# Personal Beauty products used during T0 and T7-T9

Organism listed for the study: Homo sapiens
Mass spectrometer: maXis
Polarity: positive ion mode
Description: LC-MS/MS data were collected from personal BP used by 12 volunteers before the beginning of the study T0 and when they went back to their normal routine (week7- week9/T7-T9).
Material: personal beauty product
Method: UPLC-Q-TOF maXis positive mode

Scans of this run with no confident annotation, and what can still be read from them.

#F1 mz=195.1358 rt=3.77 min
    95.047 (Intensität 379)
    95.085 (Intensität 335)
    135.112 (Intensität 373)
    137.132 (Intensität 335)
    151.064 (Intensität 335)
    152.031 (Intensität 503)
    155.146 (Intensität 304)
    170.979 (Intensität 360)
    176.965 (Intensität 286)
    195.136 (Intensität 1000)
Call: The ion is C10H20NaO2+. Another ion of the same compound would help confirm this.

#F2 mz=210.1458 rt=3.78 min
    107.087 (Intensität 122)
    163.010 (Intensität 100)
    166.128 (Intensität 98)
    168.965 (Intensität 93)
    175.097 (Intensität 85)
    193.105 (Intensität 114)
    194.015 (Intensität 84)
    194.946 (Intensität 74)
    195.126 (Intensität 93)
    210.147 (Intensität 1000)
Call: The ion is C10H21NNaO2+. Another ion of the same compound would help confirm this.

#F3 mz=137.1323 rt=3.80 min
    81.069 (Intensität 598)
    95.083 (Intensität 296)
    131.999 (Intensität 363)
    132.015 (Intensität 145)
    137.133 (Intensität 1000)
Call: The ion is C10H17+.

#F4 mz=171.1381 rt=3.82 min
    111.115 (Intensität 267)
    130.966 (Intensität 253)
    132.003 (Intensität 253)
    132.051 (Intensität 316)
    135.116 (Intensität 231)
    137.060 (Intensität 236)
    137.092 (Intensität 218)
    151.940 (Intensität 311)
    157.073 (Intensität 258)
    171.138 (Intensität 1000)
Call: C10H19O2+; most likely C10H18O2 as [M+H]+. No structure assigned.

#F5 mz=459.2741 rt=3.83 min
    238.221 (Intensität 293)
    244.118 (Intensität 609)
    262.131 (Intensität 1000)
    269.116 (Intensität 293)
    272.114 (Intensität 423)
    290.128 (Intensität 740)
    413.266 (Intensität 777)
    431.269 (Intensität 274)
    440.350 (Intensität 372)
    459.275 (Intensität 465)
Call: Neutral losses: CH2O2 to 413.266. No confident formula. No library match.

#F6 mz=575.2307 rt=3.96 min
    116.107 (Intensität 66)
    180.035 (Intensität 54)
    199.132 (Intensität 77)
    278.845 (Intensität 76)
    299.109 (Intensität 1000)
    300.113 (Intensität 263)
    301.111 (Intensität 100) <C10H21O10+>
    349.187 (Intensität 76) <C16H29O8+>
    493.011 (Intensität 61)
    548.337 (Intensität 59)
Call: Tentatively Triethyl citrate, CCOC(=O)CC(O)(CC(=O)OCC)C(=O)OCC (C12H20O7, [2M+Na]+). Another ion of the same compound would help confirm this.

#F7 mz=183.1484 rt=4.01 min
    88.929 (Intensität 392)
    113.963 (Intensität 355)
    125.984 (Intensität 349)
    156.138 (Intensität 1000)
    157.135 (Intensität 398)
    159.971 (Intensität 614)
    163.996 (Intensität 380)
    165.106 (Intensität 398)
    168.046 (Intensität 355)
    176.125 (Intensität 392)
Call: The ion is C10H19N2O+. A better scan would help confirm this. Some main peaks are unassigned, so the spectrum may be mixed.

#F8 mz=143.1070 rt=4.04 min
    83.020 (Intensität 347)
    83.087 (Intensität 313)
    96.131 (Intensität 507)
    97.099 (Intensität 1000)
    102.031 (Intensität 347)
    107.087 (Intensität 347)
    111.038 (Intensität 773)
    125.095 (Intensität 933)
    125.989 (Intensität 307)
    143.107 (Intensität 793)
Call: C8H15O2+; most likely C8H14O2 as [M+H]+. No structure assigned.

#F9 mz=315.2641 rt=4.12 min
    88.097 (Intensität 15)
    92.921 (Intensität 15)
    121.864 (Intensität 17)
    155.142 (Intensität 29)
    193.959 (Intensität 15)
    212.201 (Intensität 1000) <C13H26NO+>
    213.204 (Intensität 107)
    214.212 (Intensität 33)
    302.273 (Intensität 18)
    315.262 (Intensität 198) <precursor>
Call: The ion is C17H35N2O3+. A better scan would help confirm this.
Possible structures for C17H34N2O3 [M+H]+ (probability): 2-[3-(decanoylamino)propyl-dimethylazaniumyl]acetate, CCCCCCCCCC(=O)NCCC[N+](C)(C)CC(=O)[O-]: 48% | none of these: 52%

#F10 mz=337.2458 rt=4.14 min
    126.052 (Intensität 77) <C4H9NNaO2+>
    186.114 (Intensität 47) <C9H16NO3+>
    196.027 (Intensität 37)
    212.203 (Intensität 162) <C13H26NO+>
    234.181 (Intensität 170) <C13H25NNaO+>
    279.241 (Intensität 235)
    280.245 (Intensität 57)
    290.131 (Intensität 38)
    295.988 (Intensität 51)
    337.248 (Intensität 1000) <precursor>
Call: Tentatively 2-[3-(decanoylamino)propyl-dimethylazaniumyl]acetate, CCCCCCCCCC(=O)NCCC[N+](C)(C)CC(=O)[O-] (C17H34N2O3, [M+Na]+). A better scan would help confirm this.
Possible structures for C17H34N2O3 [M+Na]+ (probability): 2-[3-(decanoylamino)propyl-dimethylazaniumyl]acetate, CCCCCCCCCC(=O)NCCC[N+](C)(C)CC(=O)[O-]: 67% | none of these: 33%

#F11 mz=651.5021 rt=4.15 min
    212.200 (Intensität 103) <C13H26NO+>
    234.184 (Intensität 130)
    235.188 (Intensität 72) <C11H24N4Na+>
    279.238 (Intensität 239)
    337.247 (Intensität 1000)
    338.245 (Intensität 339)
    339.263 (Intensität 72)
    560.056 (Intensität 88)
    607.188 (Intensität 76)
    651.501 (Intensität 368) <precursor>
Call: Ion formula probably C34H68N4NaO6+. Likely class: Carboxylic acids and derivatives.

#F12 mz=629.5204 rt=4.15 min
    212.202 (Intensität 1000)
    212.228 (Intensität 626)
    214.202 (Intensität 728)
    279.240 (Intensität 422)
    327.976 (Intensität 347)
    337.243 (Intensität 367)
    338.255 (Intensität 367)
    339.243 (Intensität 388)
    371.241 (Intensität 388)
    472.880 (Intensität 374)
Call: Ion formula probably C34H69N4O6+. A better scan would help confirm this. Some main peaks are unassigned, so the spectrum may be mixed.

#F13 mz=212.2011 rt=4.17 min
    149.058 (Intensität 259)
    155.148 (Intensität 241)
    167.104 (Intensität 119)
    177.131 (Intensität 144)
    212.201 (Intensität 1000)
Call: Ion formula probably C13H26NO+.

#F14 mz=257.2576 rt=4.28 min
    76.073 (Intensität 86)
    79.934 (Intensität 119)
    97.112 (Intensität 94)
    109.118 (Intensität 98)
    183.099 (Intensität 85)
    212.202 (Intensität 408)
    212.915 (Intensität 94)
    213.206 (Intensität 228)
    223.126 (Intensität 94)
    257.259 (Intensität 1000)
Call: The ion is C15H33N2O+. A better scan would help confirm this.

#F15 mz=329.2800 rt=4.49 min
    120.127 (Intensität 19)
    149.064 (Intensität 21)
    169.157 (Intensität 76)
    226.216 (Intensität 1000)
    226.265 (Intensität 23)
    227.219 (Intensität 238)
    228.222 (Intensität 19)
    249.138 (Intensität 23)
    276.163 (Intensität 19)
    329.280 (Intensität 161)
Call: Ranked ion formulas (unconfirmed): C18H37N2O3+ (score 0.24, explains 39%). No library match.

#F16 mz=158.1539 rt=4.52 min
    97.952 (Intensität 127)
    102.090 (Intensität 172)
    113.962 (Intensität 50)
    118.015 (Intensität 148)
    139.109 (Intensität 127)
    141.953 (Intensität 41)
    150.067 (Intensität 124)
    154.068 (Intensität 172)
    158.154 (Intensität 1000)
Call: Ion formula probably C9H20NO+.

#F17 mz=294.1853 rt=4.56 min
    91.054 (Intensität 178) <C7H7+>
    105.069 (Intensität 222) <C8H9+>
    117.069 (Intensität 216) <C9H9+>
    155.087 (Intensität 79) <C12H11+>
    179.083 (Intensität 116)
    192.087 (Intensität 124)
    204.096 (Intensität 76)
    233.132 (Intensität 677) <C18H17+ loss of C2H7NO>
    234.133 (Intensität 208)
    294.187 (Intensität 1000) <precursor>
Call: Ion formula probably C20H24NO+. A better scan would help confirm this.

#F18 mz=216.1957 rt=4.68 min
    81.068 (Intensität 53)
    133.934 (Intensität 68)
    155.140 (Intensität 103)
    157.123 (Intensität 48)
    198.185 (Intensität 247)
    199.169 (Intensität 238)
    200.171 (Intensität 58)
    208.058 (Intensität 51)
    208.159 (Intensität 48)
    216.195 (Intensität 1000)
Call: [M+H]+ of C12H25NO2, probably NAE 10:0, CCCCCCCCCC(=O)NCCO.

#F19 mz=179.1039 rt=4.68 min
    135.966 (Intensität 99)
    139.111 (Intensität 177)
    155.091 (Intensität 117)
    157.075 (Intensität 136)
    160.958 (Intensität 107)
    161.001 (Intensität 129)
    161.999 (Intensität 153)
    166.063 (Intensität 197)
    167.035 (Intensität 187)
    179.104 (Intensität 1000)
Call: The ion is C9H16NaO2+. Another ion of the same compound would help confirm this.

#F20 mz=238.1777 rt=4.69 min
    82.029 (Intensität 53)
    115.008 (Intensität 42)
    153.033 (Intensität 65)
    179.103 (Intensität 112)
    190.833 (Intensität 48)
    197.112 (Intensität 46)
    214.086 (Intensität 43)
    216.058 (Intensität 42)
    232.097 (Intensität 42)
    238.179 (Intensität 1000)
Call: Ion formula probably C12H25NNaO2+. Another ion of the same compound would help confirm this.

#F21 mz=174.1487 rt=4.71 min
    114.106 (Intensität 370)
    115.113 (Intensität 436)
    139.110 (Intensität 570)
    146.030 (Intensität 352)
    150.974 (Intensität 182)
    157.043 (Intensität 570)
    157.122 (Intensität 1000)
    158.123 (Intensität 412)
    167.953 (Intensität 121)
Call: The ion is C9H20NO2+.

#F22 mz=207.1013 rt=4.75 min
    91.109 (Intensität 76)
    105.069 (Intensität 347) <C8H9+>
    133.065 (Intensität 1000) <C9H9O+ loss of C3H6O2>
    133.089 (Intensität 162)
    134.074 (Intensität 118)
    151.980 (Intensität 103)
    161.067 (Intensität 135)
    165.121 (Intensität 101)
    166.078 (Intensität 103)
    207.100 (Intensität 109) <precursor>
Call: Ion formula probably C12H15O3+.

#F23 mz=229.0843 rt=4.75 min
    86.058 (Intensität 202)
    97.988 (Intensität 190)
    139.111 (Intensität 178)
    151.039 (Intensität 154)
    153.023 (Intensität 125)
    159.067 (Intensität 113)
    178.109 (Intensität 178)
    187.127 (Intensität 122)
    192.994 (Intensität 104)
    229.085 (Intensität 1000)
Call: Ion formula probably C14H13O3+. A better scan would help confirm this.

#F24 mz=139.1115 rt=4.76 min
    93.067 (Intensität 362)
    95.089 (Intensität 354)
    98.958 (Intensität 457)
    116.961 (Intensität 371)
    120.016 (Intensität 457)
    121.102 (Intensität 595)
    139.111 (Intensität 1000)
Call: C9H15O+; most likely C9H14O as [M+H]+. No structure assigned.

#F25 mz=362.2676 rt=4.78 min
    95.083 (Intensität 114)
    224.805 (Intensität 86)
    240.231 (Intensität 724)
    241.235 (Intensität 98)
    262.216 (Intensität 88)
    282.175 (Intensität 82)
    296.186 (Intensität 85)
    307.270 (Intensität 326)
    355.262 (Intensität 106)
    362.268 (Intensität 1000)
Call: Ion formula probably C22H36NO3+.

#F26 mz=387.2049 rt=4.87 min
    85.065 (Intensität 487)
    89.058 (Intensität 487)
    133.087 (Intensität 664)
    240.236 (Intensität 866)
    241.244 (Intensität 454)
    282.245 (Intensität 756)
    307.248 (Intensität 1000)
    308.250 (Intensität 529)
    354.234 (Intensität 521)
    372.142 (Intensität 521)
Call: Neutral losses: SO3 to 307.248. Small ions: 89.058 C4H9O2+. Often a marker: 89.058 (polyethylene glycol unit); isomers are possible. No confident formula. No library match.

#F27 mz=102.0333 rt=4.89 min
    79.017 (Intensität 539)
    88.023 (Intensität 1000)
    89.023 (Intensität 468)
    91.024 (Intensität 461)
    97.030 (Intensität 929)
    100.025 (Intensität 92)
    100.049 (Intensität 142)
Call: No confident formula. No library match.

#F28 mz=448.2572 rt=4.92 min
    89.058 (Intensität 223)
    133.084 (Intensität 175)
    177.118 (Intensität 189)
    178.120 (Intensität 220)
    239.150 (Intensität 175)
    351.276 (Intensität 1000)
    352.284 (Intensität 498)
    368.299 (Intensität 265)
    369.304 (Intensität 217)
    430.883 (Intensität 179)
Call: Neutral losses: SO3 to 368.299. Small ions: 89.058 C4H9O2+. Often a marker: 89.058 (polyethylene glycol unit); isomers are possible. No confident formula. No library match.

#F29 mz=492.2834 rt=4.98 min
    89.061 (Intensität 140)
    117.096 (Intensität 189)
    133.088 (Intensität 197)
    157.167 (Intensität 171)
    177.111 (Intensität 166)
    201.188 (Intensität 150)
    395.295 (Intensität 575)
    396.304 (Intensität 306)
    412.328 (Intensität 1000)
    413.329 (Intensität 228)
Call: Neutral losses: SO3 to 412.328. Small ions: 89.061 C4H9O2+. No confident formula. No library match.

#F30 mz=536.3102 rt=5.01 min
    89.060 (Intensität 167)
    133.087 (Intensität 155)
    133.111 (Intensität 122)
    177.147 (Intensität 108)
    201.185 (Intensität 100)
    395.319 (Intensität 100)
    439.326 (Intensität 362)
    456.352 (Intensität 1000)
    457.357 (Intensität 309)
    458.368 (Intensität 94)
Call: Neutral losses: SO3 to 456.352. Small ions: 89.060 C4H9O2+. Often a marker: 89.060 (polyethylene glycol unit); isomers are possible. No confident formula. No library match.

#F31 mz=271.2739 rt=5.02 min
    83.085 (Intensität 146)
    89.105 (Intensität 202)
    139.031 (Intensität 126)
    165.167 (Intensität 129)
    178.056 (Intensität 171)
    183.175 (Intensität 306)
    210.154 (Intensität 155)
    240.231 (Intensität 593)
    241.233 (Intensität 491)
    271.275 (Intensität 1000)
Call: Ion formula probably C16H35N2O+.

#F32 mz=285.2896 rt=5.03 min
    104.124 (Intensität 14)
    145.116 (Intensität 14)
    157.030 (Intensität 13)
    167.004 (Intensität 14)
    183.172 (Intensität 31)
    187.772 (Intensität 14)
    240.233 (Intensität 747) <C15H30NO+ loss of C2H7N>
    241.236 (Intensität 177)
    242.236 (Intensität 31)
    285.291 (Intensität 1000) <precursor>
Call: C17H37N2O+; most likely C17H36N2O as [M+H]+. No structure assigned. A better scan would help confirm this.

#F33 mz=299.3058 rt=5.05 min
    95.087 (Intensität 133)
    129.058 (Intensität 114)
    163.132 (Intensität 130)
    174.136 (Intensität 101)
    183.173 (Intensität 123) <C12H23O+>
    240.233 (Intensität 1000) <C15H30NO+ loss of C3H9N>
    241.233 (Intensität 395)
    276.255 (Intensität 96)
    297.241 (Intensität 117)
    299.305 (Intensität 909) <precursor>
Call: C18H39N2O+; most likely C18H38N2O as [M+H]+. No structure assigned.

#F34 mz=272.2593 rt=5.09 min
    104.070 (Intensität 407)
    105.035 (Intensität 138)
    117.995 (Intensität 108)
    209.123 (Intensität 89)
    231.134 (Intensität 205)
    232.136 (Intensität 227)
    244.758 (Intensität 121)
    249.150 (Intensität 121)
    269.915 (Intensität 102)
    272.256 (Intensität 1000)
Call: Ion formula probably C16H34NO2+.
